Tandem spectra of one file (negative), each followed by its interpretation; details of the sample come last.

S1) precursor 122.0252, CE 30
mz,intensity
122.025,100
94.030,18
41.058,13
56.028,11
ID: Ion C6H4NO2-, likely [M-H]- of C6H5NO2; structure open. tR 3.4 min.

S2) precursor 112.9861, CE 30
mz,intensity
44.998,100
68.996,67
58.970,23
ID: Ion C2F3O2-, likely [M-H]- of C2HF3O2; structure open. Some main peaks are unassigned, so the spectrum may be mixed. tR 3.4 min.

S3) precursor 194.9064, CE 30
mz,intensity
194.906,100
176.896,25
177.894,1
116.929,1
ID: Reads as inorganic or metal-containing ion. (p = 0.80). tR 3.4 min.

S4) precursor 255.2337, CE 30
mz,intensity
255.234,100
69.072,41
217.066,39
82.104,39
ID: Tentative composition C16H31O2-. The spectrum may be mixed. tR 3.4 min.

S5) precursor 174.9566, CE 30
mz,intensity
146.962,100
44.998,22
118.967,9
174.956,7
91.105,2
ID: Reads as inorganic or metal-containing ion. (p = 0.80). tR 3.4 min.

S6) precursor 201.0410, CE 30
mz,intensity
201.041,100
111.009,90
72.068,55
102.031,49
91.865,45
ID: Composition C8H9O6-; not identified further. tR 3.4 min.

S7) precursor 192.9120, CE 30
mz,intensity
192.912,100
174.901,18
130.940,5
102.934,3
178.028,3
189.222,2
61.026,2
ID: Reads as inorganic or metal-containing ion. (p = 0.80). tR 3.4 min.

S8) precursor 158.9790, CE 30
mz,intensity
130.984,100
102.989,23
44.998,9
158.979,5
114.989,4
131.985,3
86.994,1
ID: Likely magnesium adduct ion: MgC3H3O6-. (p = 0.86). tR 3.4 min.

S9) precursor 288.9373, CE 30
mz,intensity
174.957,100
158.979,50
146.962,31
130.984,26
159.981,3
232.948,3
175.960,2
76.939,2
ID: Reads as inorganic or metal-containing ion. (p = 0.80). tR 3.4 min.

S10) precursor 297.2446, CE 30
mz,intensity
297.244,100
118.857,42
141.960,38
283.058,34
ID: Tentative composition C18H33O3-. Some main peaks are unassigned, so the spectrum may be mixed. tR 3.4 min.

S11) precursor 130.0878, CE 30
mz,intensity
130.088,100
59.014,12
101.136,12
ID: Composition C6H12NO2-; not identified further. This scan alone may not settle the call. (p = 0.93). tR 3.4 min.
Fragment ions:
- 130.088 precursor
- 59.014 C2H3O2- loss of C4H9N
Possible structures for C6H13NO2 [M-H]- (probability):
- Leucine, CC(C)CC(N)C(=O)O, p=0.30
- Isoleucine, CCC(C)C(N)C(=O)O, p=0.04
- something else, p=0.66

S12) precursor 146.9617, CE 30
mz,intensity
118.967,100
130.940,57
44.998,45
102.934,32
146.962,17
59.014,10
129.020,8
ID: Reads as inorganic or metal-containing ion. This scan alone may not settle the call. (p = 0.78). tR 3.4 min.

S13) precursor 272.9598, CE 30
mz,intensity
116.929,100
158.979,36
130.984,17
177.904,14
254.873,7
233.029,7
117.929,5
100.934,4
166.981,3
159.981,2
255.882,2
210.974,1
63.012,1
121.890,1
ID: Reads as inorganic or metal-containing ion. (p = 0.80) The spectrum may be mixed. tR 3.4 min.

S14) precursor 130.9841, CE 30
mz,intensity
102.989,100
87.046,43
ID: Likely magnesium adduct ion: MgC2H3O5-. This scan alone may not settle the call. (p = 0.78). tR 3.4 min.

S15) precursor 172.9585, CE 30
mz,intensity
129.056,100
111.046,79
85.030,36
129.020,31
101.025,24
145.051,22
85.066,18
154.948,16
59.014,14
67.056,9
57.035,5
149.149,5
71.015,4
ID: No formula scored well. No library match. The spectrum may be mixed. tR 3.4 min.

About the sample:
Instrument: Thermo Orbitrap Exploris 120
Preparation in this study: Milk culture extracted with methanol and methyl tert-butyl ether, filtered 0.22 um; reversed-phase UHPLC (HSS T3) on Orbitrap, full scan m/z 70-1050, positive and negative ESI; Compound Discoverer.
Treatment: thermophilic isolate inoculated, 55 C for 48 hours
Strain: isolate FR1
Group: thermophile
Material: sterilized milk culture
Method: negative ion mode
Study: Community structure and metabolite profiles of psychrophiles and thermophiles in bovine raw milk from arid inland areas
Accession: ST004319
